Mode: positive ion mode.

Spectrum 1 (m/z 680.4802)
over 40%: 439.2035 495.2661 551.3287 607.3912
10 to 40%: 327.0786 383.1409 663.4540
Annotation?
Likely Tris(2,4-di-tert-butylphenyl)phosphate, CC(C)(C)c1ccc(OP(=O)(Oc2ccc(C(C)(C)C)cc2C(C)(C)C)Oc2ccc(C(C)(C)C)cc2C(C)(C)C)c(C(C)(C)C)c1 (C42H63O4P, [M+NH4]+). Estimated probability 0.84. It comes off at 11.8 min.
Ranked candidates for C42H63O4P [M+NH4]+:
  Tris(2,4-di-tert-butylphenyl)phosphate, CC(C)(C)c1ccc(OP(=O)(Oc2ccc(C(C)(C)C)cc2C(C)(C)C)Oc2ccc(C(C)(C)C)cc2C(C)(C)C)c(C(C)(C)C)c1, p=84%
  other, p=16%
Peak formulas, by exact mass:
  m/z 327.0786 C18H16O4P+
  m/z 383.1409 C22H24O4P+
  m/z 439.2035 C26H32O4P+
  m/z 495.2661 C30H40O4P+
  m/z 551.3287 C34H48O4P+
  m/z 607.3912 C38H56O4P+
  m/z 663.4540 C42H64O4P+

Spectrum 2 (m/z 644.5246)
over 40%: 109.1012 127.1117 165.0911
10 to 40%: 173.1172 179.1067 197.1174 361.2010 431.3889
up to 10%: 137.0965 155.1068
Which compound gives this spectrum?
Tentative composition C40H70NO5+. This ion alone may not settle the call. Estimated probability 0.67. It comes off at 11.3 min.
Peak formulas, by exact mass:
  m/z 109.1012 C8H13+
  m/z 127.1117 C8H15O+
  m/z 137.0965 C9H13O+
  m/z 155.1068 C9H15O2+
  m/z 165.0911 C10H13O2+
  m/z 173.1172 C9H17O3+
  m/z 179.1067 C11H15O2+
  m/z 197.1174 C11H17O3+
  m/z 361.2010 C21H29O5+
  m/z 431.3889 C29H51O2+

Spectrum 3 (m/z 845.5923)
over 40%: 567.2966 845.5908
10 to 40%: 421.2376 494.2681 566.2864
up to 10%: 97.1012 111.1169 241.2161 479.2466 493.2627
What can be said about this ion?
Small ions: 111.1169 C8H15+, 97.1012 C7H13+. It comes off at 11.4 min.

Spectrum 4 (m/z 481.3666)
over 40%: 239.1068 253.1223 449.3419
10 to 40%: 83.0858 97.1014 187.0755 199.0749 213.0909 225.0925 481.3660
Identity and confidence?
Formula candidates: C32H49O3+ 0.59. Assuming C32H49O3+: fragment formulas: 449.3419 C31H45O2+, 253.1223 C17H17O2+, 239.1068 C16H15O2+, 213.0909 C14H13O2+, 199.0749 C13H11O2+, 187.0755 C12H11O2+, 97.1014 C7H13+, 83.0858 C6H11+. Mass differences fit CH4O to 449.3419. It comes off at 10.2 min.

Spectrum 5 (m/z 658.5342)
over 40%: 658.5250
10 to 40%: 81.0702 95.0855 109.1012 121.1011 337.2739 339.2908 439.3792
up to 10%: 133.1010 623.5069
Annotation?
Small ions: 133.1010 C10H13+, 121.1011 C9H13+, 109.1012 C8H13+, 95.0855 C7H11+, 81.0702 C6H9+. It comes off at 11.4 min.

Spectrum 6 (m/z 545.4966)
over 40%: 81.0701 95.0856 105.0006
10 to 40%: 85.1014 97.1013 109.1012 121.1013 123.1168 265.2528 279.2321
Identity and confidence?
The ion is C36H65O3+. Class: Fatty Acyls. Estimated probability 0.99. It comes off at 10.7 min.
Peak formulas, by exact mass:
  m/z 81.0701 C6H9+
  m/z 85.1014 C6H13+
  m/z 95.0856 C7H11+
  m/z 97.1013 C7H13+
  m/z 109.1012 C8H13+
  m/z 121.1013 C9H13+
  m/z 123.1168 C9H15+
  m/z 265.2528 C18H33O+
  m/z 279.2321 C18H31O2+

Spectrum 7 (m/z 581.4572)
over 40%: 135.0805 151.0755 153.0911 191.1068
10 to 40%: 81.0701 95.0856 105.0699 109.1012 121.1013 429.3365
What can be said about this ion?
Tentative composition C38H61O4+. Estimated probability 0.75. It comes off at 10.7 min.
Peak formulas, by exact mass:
  m/z 81.0701 C6H9+
  m/z 95.0856 C7H11+
  m/z 105.0699 C8H9+
  m/z 109.1012 C8H13+
  m/z 121.1013 C9H13+
  m/z 135.0805 C9H11O+
  m/z 151.0755 C9H11O2+
  m/z 153.0911 C9H13O2+
  m/z 191.1068 C12H15O2+
  m/z 429.3365 C28H45O3+

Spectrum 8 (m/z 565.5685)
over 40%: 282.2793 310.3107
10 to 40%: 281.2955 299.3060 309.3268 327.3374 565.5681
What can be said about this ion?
[M+H]+ of C36H72N2O2; probably N-[2-(hexadecanoylamino)ethyl]octadecanamide, CCCCCCCCCCCCCCCCCC(=O)NCCNC(=O)CCCCCCCCCCCCCCC or a near isomer. Estimated probability 0.73. It comes off at 11.2 min.
Ranked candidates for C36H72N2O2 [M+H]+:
  N-[2-(hexadecanoylamino)ethyl]octadecanamide, CCCCCCCCCCCCCCCCCC(=O)NCCNC(=O)CCCCCCCCCCCCCCC, p=73%
  other, p=27%
Peak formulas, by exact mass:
  m/z 281.2955 C18H37N2+
  m/z 282.2793 C18H36NO+
  m/z 299.3060 C18H39N2O+
  m/z 309.3268 C20H41N2+
  m/z 310.3107 C20H40NO+
  m/z 327.3374 C20H43N2O+
  m/z 565.5681 C36H73N2O2+ (precursor)

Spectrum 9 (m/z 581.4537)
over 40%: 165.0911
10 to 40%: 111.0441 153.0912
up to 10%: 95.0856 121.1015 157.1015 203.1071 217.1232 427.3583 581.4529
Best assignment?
Small ions: 157.1015 C12H13+, 121.1015 C9H13+, 95.0856 C7H11+. It comes off at 10.5 min.

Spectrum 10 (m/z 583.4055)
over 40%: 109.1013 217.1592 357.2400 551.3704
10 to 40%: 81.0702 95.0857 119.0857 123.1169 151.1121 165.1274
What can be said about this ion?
Small ions: 151.1121 C10H15O+, 123.1169 C9H15+, 119.0857 C9H11+, 109.1013 C8H13+, 95.0857 C7H11+, 81.0702 C6H9+. It comes off at 10.3 min.

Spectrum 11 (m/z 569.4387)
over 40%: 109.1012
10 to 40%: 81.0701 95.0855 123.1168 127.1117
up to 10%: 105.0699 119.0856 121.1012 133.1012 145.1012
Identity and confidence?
The ion is C40H57O2+. This scan alone may not settle the call. Estimated probability 0.98. It comes off at 10.5 min.
Peak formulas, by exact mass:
  m/z 81.0701 C6H9+
  m/z 95.0855 C7H11+
  m/z 105.0699 C8H9+
  m/z 109.1012 C8H13+
  m/z 119.0856 C9H11+
  m/z 121.1012 C9H13+
  m/z 123.1168 C9H15+
  m/z 127.1117 C8H15O+
  m/z 133.1012 C10H13+
  m/z 145.1012 C11H13+

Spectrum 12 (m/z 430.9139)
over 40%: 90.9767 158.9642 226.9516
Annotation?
Reads as salt cluster ion (C6H6O12Na7+). Estimated probability 0.84. It comes off at 11.5 min.

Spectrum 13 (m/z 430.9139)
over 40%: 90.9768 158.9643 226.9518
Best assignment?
Reads as salt cluster ion (C6H6O12Na7+). Estimated probability 0.84. It comes off at 11.7 min.

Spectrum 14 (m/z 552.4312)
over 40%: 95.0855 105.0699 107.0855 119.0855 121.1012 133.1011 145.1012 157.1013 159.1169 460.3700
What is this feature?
Formula candidates: C38H54N3+ 0.08. Small ions: 159.1169 C12H15+, 157.1013 C12H13+, 145.1012 C11H13+, 133.1011 C10H13+, 121.1012 C9H13+, 119.0855 C9H11+, 107.0855 C8H11+, 105.0699 C8H9+, 95.0855 C7H11+. It comes off at 11.2 min.

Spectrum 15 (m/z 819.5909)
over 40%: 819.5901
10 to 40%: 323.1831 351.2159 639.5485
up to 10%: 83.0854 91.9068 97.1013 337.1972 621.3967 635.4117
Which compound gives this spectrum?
Small ions: 97.1013 C7H13+, 83.0854 C6H11+. It comes off at 11.4 min.

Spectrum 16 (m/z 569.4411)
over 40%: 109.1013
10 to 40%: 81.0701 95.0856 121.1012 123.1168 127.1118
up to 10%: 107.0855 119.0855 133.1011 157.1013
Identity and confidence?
Formula candidates: C33H61O7+ 0.85. The first would be C33H60O7 as [M+H]+. Assuming C33H61O7+: fragments: 157.1013 C12H13+, 133.1011 C10H13+, 127.1118 C8H15O+, 123.1168 C9H15+, 121.1012 C9H13+, 119.0855 C9H11+, 109.1013 C8H13+, 107.0855 C8H11+, 95.0856 C7H11+, 81.0701 C6H9+. It comes off at 10.5 min.

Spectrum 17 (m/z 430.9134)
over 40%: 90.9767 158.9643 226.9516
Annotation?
Reads as salt cluster ion (C6H6O12Na7+). Estimated probability 0.84. It comes off at 11.6 min.

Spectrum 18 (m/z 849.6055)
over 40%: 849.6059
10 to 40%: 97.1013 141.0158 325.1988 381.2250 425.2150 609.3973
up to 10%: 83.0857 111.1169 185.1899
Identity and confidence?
Small ions: 111.1169 C8H15+, 97.1013 C7H13+, 83.0857 C6H11+. It comes off at 11.3 min.

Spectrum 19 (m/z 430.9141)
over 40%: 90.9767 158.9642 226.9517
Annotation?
Reads as salt cluster ion (C6H6O12Na7+). Estimated probability 0.84. It comes off at 11.9 min.

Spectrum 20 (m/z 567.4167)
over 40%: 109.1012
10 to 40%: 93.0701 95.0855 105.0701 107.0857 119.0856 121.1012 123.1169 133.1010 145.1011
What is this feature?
Likely formula C40H54O2 ([M+H]+, ion C40H55O2+). Estimated probability 0.81. It comes off at 10.1 min.
Peak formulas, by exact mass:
  m/z 93.0701 C7H9+
  m/z 95.0855 C7H11+
  m/z 105.0701 C8H9+
  m/z 107.0857 C8H11+
  m/z 109.1012 C8H13+
  m/z 119.0856 C9H11+
  m/z 121.1012 C9H13+
  m/z 123.1169 C9H15+
  m/z 133.1010 C10H13+
  m/z 145.1011 C11H13+

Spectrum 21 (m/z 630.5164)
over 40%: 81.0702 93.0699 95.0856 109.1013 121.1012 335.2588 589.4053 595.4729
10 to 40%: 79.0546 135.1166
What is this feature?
Small ions: 135.1166 C10H15+, 121.1012 C9H13+, 109.1013 C8H13+, 95.0856 C7H11+, 93.0699 C7H9+, 81.0702 C6H9+, 79.0546 C6H7+. It comes off at 10.7 min.

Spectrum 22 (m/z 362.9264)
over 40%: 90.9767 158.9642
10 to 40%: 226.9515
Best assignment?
Reads as inorganic or metal-containing ion. Estimated probability 0.80. It comes off at 10.0 min.

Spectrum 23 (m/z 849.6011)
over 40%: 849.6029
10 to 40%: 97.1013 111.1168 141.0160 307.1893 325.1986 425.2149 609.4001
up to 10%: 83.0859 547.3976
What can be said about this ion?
Small ions: 111.1168 C8H15+, 97.1013 C7H13+, 83.0859 C6H11+. It comes off at 11.4 min.

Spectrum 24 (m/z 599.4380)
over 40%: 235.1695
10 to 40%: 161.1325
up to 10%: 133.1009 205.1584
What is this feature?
Formula candidates: C30H63O11+ 0.79. The first would be C30H62O11 as [M+H]+. Assuming C30H63O11+: main product ions: 235.1695 C15H23O2+, 205.1584 C14H21O+, 161.1325 C12H17+, 133.1009 C10H13+. It comes off at 11.1 min.

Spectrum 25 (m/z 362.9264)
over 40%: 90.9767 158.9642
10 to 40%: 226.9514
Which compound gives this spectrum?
Reads as inorganic or metal-containing ion. Estimated probability 0.80. It comes off at 11.4 min.

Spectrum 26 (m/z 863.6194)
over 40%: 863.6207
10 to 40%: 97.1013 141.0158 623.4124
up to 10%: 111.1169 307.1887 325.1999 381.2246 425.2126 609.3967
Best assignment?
Small ions: 111.1169 C8H15+, 97.1013 C7H13+. It comes off at 11.6 min.

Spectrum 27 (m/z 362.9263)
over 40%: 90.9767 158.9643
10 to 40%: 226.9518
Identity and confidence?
Reads as inorganic or metal-containing ion. Estimated probability 0.80. It comes off at 11.6 min.

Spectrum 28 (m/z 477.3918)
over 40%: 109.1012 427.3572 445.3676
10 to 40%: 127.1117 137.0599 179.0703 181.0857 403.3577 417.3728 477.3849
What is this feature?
Likely formula C30H52O4 ([M+H]+, ion C30H53O4+). Estimated probability 0.80. It comes off at 10.6 min.
Peak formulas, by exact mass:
  m/z 109.1012 C8H13+
  m/z 127.1117 C8H15O+
  m/z 137.0599 C8H9O2+
  m/z 179.0703 C10H11O3+
  m/z 181.0857 C10H13O3+
  m/z 403.3577 C27H47O2+
  m/z 417.3728 C28H49O2+
  m/z 427.3572 C29H47O2+
  m/z 445.3676 C29H49O3+

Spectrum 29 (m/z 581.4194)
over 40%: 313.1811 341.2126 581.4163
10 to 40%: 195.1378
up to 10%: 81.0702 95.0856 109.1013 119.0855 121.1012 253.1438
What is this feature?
Formula candidates: C37H57O5+ 0.47. Small ions: 121.1012 C9H13+, 119.0855 C9H11+, 109.1013 C8H13+, 95.0856 C7H11+, 81.0702 C6H9+. It comes off at 11.0 min.

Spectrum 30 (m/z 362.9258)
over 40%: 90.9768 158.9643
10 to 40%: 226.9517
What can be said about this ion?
Reads as salt cluster ion (C5H5O10Na6+). Estimated probability 0.94. It comes off at 11.5 min.

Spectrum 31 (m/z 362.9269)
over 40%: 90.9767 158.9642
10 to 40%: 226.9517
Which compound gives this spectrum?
Reads as salt cluster ion (C5H5O10Na6+). Estimated probability 0.94. It comes off at 11.8 min.

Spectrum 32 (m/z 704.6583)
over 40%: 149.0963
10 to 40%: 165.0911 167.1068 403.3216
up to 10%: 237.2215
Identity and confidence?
Formula candidates: C45H86NO4+ 0.53. Assuming C45H86NO4+: main product ions: 237.2215 C16H29O+, 167.1068 C10H15O2+, 165.0911 C10H13O2+, 149.0963 C10H13O+. It comes off at 10.1 min.

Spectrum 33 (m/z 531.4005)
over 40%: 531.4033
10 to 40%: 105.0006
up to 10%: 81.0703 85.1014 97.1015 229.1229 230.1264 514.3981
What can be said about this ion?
Small ions: 97.1015 C7H13+, 85.1014 C6H13+, 81.0703 C6H9+. It comes off at 10.7 min.

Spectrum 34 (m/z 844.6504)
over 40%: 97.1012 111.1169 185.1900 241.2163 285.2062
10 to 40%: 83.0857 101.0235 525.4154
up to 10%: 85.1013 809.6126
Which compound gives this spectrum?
Small ions: 111.1169 C8H15+, 101.0235 C4H5O3+, 97.1012 C7H13+, 85.1013 C6H13+, 83.0857 C6H11+. It comes off at 11.3 min.

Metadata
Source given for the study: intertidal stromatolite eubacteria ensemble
Instrument: Q Exactive
Preparation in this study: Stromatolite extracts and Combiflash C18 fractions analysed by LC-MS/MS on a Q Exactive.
This injection: setting: intertidal pool
Dataset: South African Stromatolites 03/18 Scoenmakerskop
